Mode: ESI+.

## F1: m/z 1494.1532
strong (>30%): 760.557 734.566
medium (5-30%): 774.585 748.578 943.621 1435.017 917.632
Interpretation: Ion formula probably C80H164N2NaO16P2+. Another ion of the same compound would help confirm this. Much of the strong signal is not assigned to this ion. tR 1231 s.

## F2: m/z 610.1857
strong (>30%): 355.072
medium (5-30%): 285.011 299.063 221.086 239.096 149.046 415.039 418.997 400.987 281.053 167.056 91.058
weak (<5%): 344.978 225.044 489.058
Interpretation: Likely siloxane background ion. tR 1243 s.

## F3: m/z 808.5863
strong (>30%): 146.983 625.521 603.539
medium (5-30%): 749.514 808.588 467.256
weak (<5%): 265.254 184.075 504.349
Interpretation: Ion formula C44H84NNaO8P+; adduct and structure open. tR 1248 s.
Annotated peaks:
146.983 = C2H5NaO4P+
265.254 = C18H33O+
467.256 = C23H41NaO6P+
603.539 = C39H71O4+
749.514 = C41H75NaO8P+ (C3H9N lost)
808.588 = C44H84NNaO8P+ (precursor)

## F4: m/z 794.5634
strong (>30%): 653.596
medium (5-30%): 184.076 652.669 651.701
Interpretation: Ion formula probably C45H79NO8P+. What was isolated is the M+2 isotope of that ion. tR 1249 s.

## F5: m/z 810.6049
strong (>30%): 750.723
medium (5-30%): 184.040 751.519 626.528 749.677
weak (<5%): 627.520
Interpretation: Ion formula C46H85NO8P+; adduct and structure open. A better scan would help confirm this. Much of the strong signal is not assigned to this ion. tR 1252 s.

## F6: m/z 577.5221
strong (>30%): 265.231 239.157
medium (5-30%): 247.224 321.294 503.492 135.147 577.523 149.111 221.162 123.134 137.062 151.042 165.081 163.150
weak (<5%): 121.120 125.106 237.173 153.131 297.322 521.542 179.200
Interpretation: Ion formula C37H69O4+; adduct and structure open. A better scan would help confirm this. Much of the strong signal is not assigned to this ion. tR 1262 s.

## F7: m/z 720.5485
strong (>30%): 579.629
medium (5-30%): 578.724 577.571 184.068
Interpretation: Ion formula probably C39H77NO8P+. What was isolated is the M+2 isotope of that ion. tR 1271 s.

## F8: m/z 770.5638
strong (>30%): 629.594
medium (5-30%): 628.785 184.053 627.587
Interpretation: Ion formula probably C43H79NO8P+. What was isolated is the M+2 isotope of that ion. tR 1276 s.

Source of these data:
Species: Homo sapiens
Mass spectrometer: LTQ Orbitrap Velos
Material: cells
Treatment: viral protein ORF3a plasmid
Time: 48 h
Strain: HEK293T
Dataset: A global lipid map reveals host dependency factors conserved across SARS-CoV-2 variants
